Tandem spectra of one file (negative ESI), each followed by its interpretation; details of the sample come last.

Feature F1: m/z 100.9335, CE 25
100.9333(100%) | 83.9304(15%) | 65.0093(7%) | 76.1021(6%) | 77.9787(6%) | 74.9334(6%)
Likely inorganic or metal-containing ion. tR 1934 s.

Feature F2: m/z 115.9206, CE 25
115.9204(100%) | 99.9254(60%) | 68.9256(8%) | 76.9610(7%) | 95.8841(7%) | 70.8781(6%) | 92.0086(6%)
Likely inorganic or metal-containing ion. tR 2097 s.

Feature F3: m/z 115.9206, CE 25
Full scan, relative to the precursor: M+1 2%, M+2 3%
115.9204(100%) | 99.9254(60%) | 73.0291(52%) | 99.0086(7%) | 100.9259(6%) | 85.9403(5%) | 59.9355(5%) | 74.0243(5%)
Formula: undetermined. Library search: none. tR 1867 s.

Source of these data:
Source: Homo sapiens
Instrument: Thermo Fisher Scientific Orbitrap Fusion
Extract: methanol
Clinical group: maternal vitamin D sufficient (25-D >45 ng/mL)
Material: infant stool
This injection: chromatography: Reversed phase; Phenomenex Luna C18 (100 mm x 1 mm, 3-micron, 100 angstrom Pore); vitamin d status: High
Title: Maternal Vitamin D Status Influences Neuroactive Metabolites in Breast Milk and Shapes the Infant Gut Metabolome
